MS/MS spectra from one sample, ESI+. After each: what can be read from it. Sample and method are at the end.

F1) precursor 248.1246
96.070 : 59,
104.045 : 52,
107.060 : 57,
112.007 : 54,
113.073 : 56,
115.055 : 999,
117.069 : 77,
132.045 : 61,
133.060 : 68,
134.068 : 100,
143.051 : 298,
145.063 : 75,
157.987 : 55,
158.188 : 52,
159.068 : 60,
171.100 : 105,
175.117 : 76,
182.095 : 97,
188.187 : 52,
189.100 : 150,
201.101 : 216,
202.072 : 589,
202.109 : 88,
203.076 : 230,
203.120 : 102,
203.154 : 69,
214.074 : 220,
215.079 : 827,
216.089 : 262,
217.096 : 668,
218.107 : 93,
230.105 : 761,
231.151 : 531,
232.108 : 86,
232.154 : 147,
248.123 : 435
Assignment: No confident formula. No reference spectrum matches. Retention 55 s.

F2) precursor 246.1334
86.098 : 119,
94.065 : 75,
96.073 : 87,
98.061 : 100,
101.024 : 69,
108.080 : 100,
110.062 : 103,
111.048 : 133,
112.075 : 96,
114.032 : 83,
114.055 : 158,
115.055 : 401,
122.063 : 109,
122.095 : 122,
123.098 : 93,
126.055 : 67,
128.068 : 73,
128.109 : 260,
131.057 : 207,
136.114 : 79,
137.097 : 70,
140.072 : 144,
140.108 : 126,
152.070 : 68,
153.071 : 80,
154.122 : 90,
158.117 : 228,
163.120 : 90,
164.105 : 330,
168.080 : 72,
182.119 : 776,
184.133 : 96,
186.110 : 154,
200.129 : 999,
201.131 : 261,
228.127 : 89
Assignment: The ion is C11H20NO5+. This scan alone may not settle the call. Retention 22 s.

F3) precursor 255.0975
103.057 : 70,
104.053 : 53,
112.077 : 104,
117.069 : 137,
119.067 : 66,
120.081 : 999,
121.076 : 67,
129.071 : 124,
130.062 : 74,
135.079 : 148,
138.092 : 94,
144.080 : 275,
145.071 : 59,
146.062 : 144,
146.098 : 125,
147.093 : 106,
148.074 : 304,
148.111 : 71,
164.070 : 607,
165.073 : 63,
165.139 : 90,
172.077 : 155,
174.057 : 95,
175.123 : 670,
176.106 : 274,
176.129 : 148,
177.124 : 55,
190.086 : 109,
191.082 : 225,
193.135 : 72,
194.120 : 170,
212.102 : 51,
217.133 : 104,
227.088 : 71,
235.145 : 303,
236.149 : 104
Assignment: The ion is C11H15N2O5+. This scan alone may not settle the call. Retention 57 s.

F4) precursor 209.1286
91.055 : 19,
94.042 : 22,
108.080 : 26,
109.078 : 24,
115.054 : 51 C9H7+ loss of C2H10N2O2,
117.069 : 36,
121.077 : 31,
122.082 : 23,
122.096 : 29,
123.088 : 36,
124.075 : 16,
131.084 : 17,
133.078 : 21,
133.105 : 24,
136.095 : 27,
137.023 : 16,
137.047 : 123 C7H7NO2+•,
137.111 : 23,
138.084 : 24,
145.092 : 21,
148.112 : 21,
149.107 : 999 C9H13N2+ loss of C2H4O2,
150.115 : 191 C9H14N2+•,
151.113 : 28,
155.050 : 26,
162.090 : 27,
163.123 : 43 C10H15N2+ loss of CH2O2,
164.066 : 19,
164.132 : 31,
165.102 : 29,
167.082 : 18,
168.099 : 35,
191.117 : 242 C11H15N2O+ loss of H2O,
192.121 : 21,
207.148 : 23,
209.127 : 421 C11H17N2O2+ precursor
Assignment: Tentative composition C11H17N2O2+. Estimated probability 0.76. Retention 35 s.

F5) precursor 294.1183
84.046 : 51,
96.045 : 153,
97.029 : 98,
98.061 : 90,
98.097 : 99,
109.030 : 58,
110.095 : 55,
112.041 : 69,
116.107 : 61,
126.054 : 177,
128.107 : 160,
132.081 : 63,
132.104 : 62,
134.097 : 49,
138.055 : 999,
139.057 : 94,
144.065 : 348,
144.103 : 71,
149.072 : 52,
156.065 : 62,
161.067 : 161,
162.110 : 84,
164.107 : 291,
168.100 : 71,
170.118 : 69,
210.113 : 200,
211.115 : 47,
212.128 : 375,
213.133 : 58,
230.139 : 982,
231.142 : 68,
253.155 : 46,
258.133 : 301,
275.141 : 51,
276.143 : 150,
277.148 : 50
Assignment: Likely N-Acetylmuramic Acid, CC(=O)NC1C(O)OC(CO)C(O)C1OC(C)C(=O)O or a close isomer (C11H19NO8, [M+H]+). Retention 22 s.

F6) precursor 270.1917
86.097 : 44 C5H12N+ loss of C7H12N4O2,
98.060 : 300 C5H8NO+ loss of C7H16N4O,
109.076 : 57 C6H9N2+ loss of C6H15N3O2,
110.060 : 97 C6H8NO+ loss of C6H16N4O,
112.083 : 42,
113.108 : 146 C6H13N2+ loss of C6H11N3O2,
136.073 : 96,
138.128 : 274 C9H16N+ loss of C3H8N4O2,
139.131 : 68,
141.102 : 157 C7H13N2O+ loss of C5H11N3O,
148.065 : 47,
155.070 : 45,
166.048 : 46,
166.122 : 152 C8H14N4+•,
169.042 : 52,
173.070 : 43,
183.149 : 966 C10H19N2O+ loss of C2H5N3O,
184.151 : 95,
191.084 : 84,
191.146 : 47,
196.077 : 43,
197.038 : 72,
206.116 : 48,
207.057 : 47,
208.018 : 47,
209.130 : 61 C11H17N2O2+ loss of CH7N3,
211.086 : 41,
211.144 : 999 C11H19N2O2+ loss of CH5N3,
212.146 : 219,
221.067 : 46,
223.059 : 42,
223.145 : 55,
226.123 : 48,
236.993 : 41,
253.163 : 61,
270.192 : 138 C12H24N5O2+ precursor
Assignment: Tentatively cyclo(L-Leu-Arg), CC(C)CC1NC(=O)C(CCCNC(=N)N)NC1=O or a related isomer (C12H23N5O2, [M+H]+). Likely class: Carboxylic acids and derivatives. Estimated probability 0.59. Retention 45 s.
Possible structures for C12H23N5O2 [M+H]+ (probability): cyclo(L-Leu-Arg), CC(C)CC1NC(=O)C(CCCNC(=N)N)NC1=O 0.59; CCC(C)C1NC(=O)C(CCCNC(=N)N)NC1=O (in silico) 0.05; other 0.36

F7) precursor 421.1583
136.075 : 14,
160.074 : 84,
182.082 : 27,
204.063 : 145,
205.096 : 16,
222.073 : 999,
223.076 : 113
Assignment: Ranked ion formulas (unconfirmed): C18H26N2NaO8+, score 0.15. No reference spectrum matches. Retention 50 s.

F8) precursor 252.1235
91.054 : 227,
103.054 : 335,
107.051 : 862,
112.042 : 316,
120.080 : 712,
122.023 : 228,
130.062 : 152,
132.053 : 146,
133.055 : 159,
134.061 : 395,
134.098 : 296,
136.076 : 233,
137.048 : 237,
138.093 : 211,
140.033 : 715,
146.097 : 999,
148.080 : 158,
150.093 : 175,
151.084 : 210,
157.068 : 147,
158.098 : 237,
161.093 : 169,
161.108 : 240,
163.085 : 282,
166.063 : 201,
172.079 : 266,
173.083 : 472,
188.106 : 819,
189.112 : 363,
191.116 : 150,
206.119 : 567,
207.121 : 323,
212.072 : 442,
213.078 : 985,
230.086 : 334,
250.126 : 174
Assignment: Tentative composition C13H18NO4+. Retention 45 s.

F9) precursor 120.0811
76.989 : 16,
77.023 : 19,
77.040 : 108,
78.045 : 32,
91.020 : 11,
91.055 : 356 C7H7+ loss of CH3N,
92.057 : 47,
93.068 : 21,
95.050 : 14,
101.034 : 11,
102.047 : 125 C8H6+•,
103.055 : 999 C8H7+ loss of NH3,
104.058 : 146,
104.082 : 19,
106.061 : 15,
107.075 : 13,
116.049 : 12,
117.058 : 34,
118.065 : 76,
120.081 : 204 C8H10N+ precursor
Assignment: The ion is C8H10N+. This scan alone may not settle the call. Estimated probability 0.98. Retention 27 s.

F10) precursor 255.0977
91.055 : 137 C7H7+ loss of C4H8N2O5,
103.054 : 210 C8H7+ loss of C3H8N2O5,
112.078 : 78,
117.065 : 129 C4H9N2O2+ loss of C7H6O3,
118.070 : 112,
120.082 : 999 C8H10N+ loss of C3H5NO5,
121.074 : 74,
130.067 : 65,
138.093 : 303,
144.080 : 171 C10H10N+ loss of CH5NO5,
146.058 : 252,
146.097 : 80 C10H12N+ loss of CH3NO5,
148.077 : 362 C9H10NO+ loss of C2H5NO4,
150.089 : 102,
161.110 : 109,
164.069 : 868,
165.073 : 124,
165.138 : 98,
167.044 : 68,
172.073 : 88,
174.055 : 108 C10H8NO2+ loss of CH7NO3,
175.122 : 325,
176.111 : 89,
179.006 : 75,
191.081 : 255,
192.063 : 79,
193.098 : 75 C10H13N2O2+ loss of CH2O3,
193.133 : 300,
194.089 : 85,
194.115 : 140,
208.097 : 98,
209.130 : 78,
210.078 : 111,
211.143 : 70,
235.148 : 77,
236.153 : 92
Assignment: Tentative composition C11H15N2O5+. Another ion of the same compound would help confirm this. Estimated probability 0.75. Retention 59 s.

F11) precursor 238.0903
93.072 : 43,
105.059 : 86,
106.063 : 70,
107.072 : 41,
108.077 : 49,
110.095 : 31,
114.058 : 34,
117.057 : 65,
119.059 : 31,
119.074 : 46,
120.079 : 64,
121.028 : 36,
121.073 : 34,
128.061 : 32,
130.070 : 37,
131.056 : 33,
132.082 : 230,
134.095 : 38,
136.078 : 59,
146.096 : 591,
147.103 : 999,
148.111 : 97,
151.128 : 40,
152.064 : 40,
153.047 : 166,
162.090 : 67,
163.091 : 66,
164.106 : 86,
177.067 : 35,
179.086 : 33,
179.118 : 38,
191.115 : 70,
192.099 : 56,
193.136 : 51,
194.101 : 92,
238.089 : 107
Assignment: Fragments with one fitting formula: 146.096 C10H12N+, 132.082 C9H10N+. No confident formula. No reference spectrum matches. Retention 38 s.

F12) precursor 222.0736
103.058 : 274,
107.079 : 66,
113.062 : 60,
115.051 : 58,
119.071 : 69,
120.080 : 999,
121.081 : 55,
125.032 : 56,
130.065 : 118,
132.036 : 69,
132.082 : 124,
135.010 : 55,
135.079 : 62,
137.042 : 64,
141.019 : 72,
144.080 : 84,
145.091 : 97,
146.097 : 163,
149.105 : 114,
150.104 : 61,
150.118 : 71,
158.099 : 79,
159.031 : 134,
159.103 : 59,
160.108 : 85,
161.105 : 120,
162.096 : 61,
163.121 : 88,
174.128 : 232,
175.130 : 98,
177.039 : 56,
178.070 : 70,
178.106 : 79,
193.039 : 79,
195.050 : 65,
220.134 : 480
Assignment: The ion is C9H13NNaO4+. Another ion of the same compound would help confirm this. Some main peaks are unassigned, so the spectrum may be mixed. Retention 50 s.

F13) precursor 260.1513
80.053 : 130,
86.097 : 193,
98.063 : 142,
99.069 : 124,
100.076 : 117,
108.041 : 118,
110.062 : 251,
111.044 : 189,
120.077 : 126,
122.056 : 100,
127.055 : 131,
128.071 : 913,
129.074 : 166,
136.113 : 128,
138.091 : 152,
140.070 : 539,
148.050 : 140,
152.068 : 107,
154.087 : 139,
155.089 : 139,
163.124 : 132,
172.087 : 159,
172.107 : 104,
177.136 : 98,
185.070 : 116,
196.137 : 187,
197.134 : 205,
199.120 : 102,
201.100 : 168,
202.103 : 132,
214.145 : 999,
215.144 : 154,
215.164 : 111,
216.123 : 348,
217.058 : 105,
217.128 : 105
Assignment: Mass differences fit CH2O2 + H2O to 196.137. Fragments with one fitting formula: 172.087 C10H10N3+, 163.124 C10H15N2+, 148.050 C7H6N3O+, 138.091 C8H12NO+, 128.071 C6H10NO2+, 100.076 C5H10NO+, 86.097 C5H12N+. Often a marker: 86.097 (leucine or isoleucine immonium); isomers are possible. No confident formula. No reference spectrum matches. Retention 34 s.

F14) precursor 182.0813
80.051 : 20,
91.055 : 23,
92.061 : 11,
93.059 : 11,
94.067 : 11,
106.066 : 15,
108.046 : 35,
108.082 : 106,
109.087 : 43,
110.098 : 78 C7H12N+ loss of C2O3,
112.076 : 23,
118.064 : 13,
119.048 : 22,
122.059 : 25,
123.066 : 25,
124.076 : 11,
132.067 : 15,
135.092 : 14,
136.076 : 999 C8H10NO+ loss of CH2O2,
136.115 : 11,
137.078 : 80,
138.091 : 53 C8H12NO+ loss of CO2,
148.047 : 10,
154.086 : 349 C8H12NO2+ loss of CO,
155.088 : 38,
164.073 : 14,
182.079 : 91 C9H12NO3+ precursor
Assignment: C9H12NO3+; most likely C9H11NO3 as [M+H]+. No structure assigned. Estimated probability 0.83. Retention 52 s.

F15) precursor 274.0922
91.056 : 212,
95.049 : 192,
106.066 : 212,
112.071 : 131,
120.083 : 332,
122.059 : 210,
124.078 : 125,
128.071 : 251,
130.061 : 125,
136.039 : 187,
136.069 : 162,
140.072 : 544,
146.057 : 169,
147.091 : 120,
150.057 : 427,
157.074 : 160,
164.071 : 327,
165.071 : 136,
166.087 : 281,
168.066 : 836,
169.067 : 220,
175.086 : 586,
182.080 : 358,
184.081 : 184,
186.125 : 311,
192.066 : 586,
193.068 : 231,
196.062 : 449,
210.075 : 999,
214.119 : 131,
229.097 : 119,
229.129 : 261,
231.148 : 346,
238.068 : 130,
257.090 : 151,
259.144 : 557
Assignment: Tentative composition C11H16NO7+. This scan alone may not settle the call. Retention 38 s.

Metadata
Sample origin: Mus musculus
MS platform: impact
Health: healthy
Material: caecum tissue
Method: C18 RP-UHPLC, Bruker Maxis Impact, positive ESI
Extract: methanol-water (1:1)
Study: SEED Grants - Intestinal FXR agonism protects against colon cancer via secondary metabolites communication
Tags: SEED Grants, Mouse, GNPS, Metabolomics
